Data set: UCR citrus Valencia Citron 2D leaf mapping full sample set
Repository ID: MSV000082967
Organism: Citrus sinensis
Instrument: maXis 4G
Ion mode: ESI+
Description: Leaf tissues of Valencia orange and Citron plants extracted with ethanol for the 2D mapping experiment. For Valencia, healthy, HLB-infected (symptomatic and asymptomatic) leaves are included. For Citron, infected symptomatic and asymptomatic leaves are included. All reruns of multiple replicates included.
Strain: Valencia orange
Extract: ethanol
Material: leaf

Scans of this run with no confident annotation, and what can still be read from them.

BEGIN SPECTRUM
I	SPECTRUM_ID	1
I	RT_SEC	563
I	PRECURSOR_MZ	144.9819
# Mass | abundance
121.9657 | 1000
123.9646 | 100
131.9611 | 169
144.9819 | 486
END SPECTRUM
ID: Reads as inorganic or metal-containing ion. Estimated probability 0.80.

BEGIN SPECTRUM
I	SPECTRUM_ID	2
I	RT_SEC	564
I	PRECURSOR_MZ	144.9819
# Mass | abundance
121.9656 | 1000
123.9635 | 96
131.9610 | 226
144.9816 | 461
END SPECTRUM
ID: Reads as inorganic or metal-containing ion. Estimated probability 0.80.

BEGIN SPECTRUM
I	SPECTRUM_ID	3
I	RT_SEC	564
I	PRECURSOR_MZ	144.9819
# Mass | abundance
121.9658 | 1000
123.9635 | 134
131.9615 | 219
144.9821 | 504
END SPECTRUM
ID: Reads as inorganic or metal-containing ion. Estimated probability 0.80.

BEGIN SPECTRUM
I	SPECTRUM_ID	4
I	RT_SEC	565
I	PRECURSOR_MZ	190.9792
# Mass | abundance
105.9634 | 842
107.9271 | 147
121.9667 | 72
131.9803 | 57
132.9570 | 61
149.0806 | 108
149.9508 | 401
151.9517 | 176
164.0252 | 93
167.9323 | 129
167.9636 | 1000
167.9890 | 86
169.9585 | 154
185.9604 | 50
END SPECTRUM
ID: Reads as inorganic or metal-containing ion. Estimated probability 0.80.

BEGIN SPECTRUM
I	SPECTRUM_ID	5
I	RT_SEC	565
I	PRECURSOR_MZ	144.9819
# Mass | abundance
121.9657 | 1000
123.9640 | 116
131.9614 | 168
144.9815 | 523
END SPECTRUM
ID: Reads as inorganic or metal-containing ion. Estimated probability 0.80.

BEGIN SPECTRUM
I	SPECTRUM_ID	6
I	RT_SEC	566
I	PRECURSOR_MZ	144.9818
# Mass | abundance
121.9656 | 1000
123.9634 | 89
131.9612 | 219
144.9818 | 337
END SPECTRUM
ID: Reads as inorganic or metal-containing ion. Estimated probability 0.80.

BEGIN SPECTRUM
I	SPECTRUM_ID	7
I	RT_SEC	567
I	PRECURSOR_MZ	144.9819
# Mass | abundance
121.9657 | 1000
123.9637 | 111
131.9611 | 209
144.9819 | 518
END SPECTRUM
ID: Reads as inorganic or metal-containing ion. Estimated probability 0.80.

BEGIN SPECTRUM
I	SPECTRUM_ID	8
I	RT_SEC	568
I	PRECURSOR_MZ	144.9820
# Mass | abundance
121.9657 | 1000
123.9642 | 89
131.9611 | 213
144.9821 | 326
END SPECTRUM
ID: Reads as inorganic or metal-containing ion. Estimated probability 0.80.

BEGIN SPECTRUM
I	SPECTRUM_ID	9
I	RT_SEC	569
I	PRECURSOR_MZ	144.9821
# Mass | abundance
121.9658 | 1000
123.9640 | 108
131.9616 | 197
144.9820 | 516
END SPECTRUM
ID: Reads as inorganic or metal-containing ion. Estimated probability 0.80.

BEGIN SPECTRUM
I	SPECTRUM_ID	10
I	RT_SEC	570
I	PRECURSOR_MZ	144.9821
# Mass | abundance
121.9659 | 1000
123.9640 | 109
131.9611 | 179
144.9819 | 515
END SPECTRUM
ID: Reads as inorganic or metal-containing ion. Estimated probability 0.80.

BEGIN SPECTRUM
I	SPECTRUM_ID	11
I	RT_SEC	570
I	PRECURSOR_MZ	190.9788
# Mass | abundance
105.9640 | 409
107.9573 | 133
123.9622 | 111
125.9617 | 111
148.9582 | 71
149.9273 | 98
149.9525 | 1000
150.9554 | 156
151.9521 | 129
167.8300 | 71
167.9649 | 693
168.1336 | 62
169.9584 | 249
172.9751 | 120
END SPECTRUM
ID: Reads as inorganic or metal-containing ion. Estimated probability 0.80.

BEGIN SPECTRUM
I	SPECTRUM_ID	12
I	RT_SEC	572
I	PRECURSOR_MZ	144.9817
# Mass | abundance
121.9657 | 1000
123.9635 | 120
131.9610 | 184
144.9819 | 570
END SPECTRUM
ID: Reads as inorganic or metal-containing ion. Estimated probability 0.80.

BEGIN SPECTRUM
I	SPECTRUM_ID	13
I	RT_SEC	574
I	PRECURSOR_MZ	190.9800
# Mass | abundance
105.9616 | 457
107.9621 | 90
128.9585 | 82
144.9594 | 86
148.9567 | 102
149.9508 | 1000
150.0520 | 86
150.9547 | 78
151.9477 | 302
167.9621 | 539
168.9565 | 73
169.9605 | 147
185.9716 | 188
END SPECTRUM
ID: Reads as inorganic or metal-containing ion. Estimated probability 0.80.

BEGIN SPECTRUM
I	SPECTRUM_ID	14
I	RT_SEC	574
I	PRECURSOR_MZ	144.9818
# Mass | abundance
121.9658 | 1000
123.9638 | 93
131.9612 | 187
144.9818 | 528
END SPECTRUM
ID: Reads as inorganic or metal-containing ion. Estimated probability 0.80.

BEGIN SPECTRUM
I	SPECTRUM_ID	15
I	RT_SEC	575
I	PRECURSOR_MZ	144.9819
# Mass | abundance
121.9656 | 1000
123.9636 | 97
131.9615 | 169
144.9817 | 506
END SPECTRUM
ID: Reads as inorganic or metal-containing ion. Estimated probability 0.80.

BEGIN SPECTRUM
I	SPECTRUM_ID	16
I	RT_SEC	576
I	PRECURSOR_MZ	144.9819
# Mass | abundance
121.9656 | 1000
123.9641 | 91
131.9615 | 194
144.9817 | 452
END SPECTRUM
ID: Reads as inorganic or metal-containing ion. Estimated probability 0.80.

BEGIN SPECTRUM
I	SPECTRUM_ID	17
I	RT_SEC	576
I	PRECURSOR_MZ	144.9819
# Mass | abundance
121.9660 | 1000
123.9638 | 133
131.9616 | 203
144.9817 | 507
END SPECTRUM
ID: Reads as inorganic or metal-containing ion. Estimated probability 0.80.

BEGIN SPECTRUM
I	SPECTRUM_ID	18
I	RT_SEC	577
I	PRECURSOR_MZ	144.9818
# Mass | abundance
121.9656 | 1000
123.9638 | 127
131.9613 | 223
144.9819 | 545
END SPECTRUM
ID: Reads as inorganic or metal-containing ion. Estimated probability 0.80.

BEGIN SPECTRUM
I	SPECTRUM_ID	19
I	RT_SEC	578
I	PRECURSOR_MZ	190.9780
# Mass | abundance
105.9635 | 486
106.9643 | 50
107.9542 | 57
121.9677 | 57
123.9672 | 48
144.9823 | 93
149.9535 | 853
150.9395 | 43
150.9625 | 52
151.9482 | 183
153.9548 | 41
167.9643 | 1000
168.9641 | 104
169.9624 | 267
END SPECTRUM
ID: Reads as inorganic or metal-containing ion. Estimated probability 0.80.

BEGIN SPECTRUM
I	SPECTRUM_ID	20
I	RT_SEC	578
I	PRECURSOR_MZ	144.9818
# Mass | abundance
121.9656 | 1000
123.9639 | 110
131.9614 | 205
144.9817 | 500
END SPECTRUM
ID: Reads as inorganic or metal-containing ion. Estimated probability 0.80.

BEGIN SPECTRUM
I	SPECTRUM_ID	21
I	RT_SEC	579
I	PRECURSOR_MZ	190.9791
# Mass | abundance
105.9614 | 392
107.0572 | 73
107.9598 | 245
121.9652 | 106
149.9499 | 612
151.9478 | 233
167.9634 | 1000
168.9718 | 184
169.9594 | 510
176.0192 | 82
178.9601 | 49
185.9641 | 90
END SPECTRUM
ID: Reads as inorganic or metal-containing ion. Estimated probability 0.80.

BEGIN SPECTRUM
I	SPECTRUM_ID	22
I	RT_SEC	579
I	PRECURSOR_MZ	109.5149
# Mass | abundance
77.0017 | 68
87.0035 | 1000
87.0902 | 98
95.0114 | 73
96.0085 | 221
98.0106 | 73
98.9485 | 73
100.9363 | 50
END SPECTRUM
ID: Unassigned.

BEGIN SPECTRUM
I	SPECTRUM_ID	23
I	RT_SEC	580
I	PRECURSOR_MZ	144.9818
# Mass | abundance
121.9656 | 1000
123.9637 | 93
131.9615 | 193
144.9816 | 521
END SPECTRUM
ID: Reads as inorganic or metal-containing ion. Estimated probability 0.80.

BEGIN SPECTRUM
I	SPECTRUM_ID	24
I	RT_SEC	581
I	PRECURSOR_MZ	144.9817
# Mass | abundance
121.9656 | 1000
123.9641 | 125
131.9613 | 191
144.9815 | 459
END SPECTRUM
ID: Reads as inorganic or metal-containing ion. Estimated probability 0.80.

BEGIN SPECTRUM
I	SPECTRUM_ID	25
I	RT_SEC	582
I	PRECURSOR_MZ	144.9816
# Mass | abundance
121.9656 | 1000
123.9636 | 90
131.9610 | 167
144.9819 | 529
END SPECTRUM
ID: Reads as inorganic or metal-containing ion. Estimated probability 0.80.

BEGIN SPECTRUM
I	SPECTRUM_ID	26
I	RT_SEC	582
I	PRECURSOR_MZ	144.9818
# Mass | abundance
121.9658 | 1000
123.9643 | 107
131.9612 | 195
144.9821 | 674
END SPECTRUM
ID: Reads as inorganic or metal-containing ion. Estimated probability 0.80.

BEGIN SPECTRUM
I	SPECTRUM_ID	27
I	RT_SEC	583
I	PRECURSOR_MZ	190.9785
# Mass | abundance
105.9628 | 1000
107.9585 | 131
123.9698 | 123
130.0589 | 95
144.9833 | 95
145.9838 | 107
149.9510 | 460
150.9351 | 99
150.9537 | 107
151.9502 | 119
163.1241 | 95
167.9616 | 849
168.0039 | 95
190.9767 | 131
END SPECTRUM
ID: Reads as inorganic or metal-containing ion. Estimated probability 0.80.

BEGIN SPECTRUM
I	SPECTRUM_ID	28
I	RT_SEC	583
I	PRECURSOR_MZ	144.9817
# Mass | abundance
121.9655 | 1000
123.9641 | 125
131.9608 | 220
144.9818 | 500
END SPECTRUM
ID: Reads as inorganic or metal-containing ion. Estimated probability 0.80.

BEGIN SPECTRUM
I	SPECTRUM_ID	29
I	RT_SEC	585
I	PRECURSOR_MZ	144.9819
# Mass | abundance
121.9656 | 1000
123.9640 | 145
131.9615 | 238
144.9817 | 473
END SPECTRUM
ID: Reads as inorganic or metal-containing ion. Estimated probability 0.80.
